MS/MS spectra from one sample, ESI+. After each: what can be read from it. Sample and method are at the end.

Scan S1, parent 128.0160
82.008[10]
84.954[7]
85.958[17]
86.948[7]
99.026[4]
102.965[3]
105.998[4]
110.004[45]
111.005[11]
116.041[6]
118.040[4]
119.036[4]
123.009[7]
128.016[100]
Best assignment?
The ion is C5H6NOS+. This scan alone may not settle the call. RT = 11 s

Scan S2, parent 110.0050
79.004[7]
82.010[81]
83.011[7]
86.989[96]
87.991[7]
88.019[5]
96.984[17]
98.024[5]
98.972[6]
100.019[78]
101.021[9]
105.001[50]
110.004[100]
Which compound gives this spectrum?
Tentative composition C5H4NS+. This ion alone may not settle the call. Much of the strong signal is not assigned to this ion. RT = 12 s

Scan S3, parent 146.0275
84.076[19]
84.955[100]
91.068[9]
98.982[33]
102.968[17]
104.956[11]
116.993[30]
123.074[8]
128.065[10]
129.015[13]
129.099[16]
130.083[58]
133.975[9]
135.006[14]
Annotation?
Likely inorganic or metal-containing ion. This scan alone may not settle the call. RT = 12 s

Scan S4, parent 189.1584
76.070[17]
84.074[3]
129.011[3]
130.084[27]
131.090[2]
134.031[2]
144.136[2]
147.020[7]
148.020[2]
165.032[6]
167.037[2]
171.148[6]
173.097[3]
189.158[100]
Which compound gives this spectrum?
The ion is C9H21N2O2+. This scan alone may not settle the call. RT = 13 s

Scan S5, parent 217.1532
76.071[2]
84.075[4]
126.088[3]
130.085[3] "C6H12NO2+ (C4H9NO lost)"
156.100[11] "C8H14NO2+ (C2H7NO lost)"
157.099[2]
158.080[11] "C7H12NO3+ (C3H9N lost)"
172.099[1]
173.125[3]
175.118[4]
175.143[7] "C8H19N2O2+ (C2H2O lost)"
176.147[1]
200.100[6]
217.153[100] "C10H21N2O3+ (precursor)"
Annotation?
Tentative composition C10H21N2O3+. The call may need more than this one scan. RT = 18 s.
Structure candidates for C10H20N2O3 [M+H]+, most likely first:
  0.11 CC(=O)NC(CCCNC(C)C)C(=O)O (in silico)
  0.89 something else

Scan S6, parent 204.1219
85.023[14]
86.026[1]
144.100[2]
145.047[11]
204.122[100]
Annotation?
The ion is C9H18NO4+. RT = 18 s

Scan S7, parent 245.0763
114.060[12]
115.046[14]
125.031[17]
155.042[51]
169.061[28] "C7H9N2O3+ (C2H4O3 lost)"
179.043[33] "C8H7N2O3+ (CH6O3 lost)"
180.051[13] "C5H10NO6+ (C4H3N lost)"
184.093[19]
191.042[36]
209.053[100] "C9H9N2O4+ (2 H2O lost)"
210.056[12]
211.070[26]
227.101[13]
245.075[15] "C9H13N2O6+ (precursor)"
Identity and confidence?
[M+H]+ of C9H12N2O6; best candidate, uncertain: Pseudouridine, O=c1[nH]cc(C2OC(CO)C(O)C2O)c(=O)[nH]1. RT = 19 s.
Structure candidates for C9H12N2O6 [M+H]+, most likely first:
  0.56 Pseudouridine, O=c1[nH]cc(C2OC(CO)C(O)C2O)c(=O)[nH]1
  0.17 5-(3,4,5-trihydroxyoxan-2-yl)-1H-pyrimidine-2,4-dione, O=c1[nH]cc(C2OCC(O)C(O)C2O)c(=O)[nH]1
  0.03 NC(=O)c1coc(C2OC(CO)C(O)C2O)n1
  0.24 something else

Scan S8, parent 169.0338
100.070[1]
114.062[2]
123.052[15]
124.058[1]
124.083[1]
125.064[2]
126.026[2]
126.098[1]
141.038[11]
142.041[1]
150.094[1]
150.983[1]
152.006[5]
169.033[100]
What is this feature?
Tentative composition C5H5N4O3+. RT = 20 s

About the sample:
Organism: Homo sapiens
MS platform: maXis
Sample metadata: material: urine; clinical group: healthy
Data set: DrugMetabolism
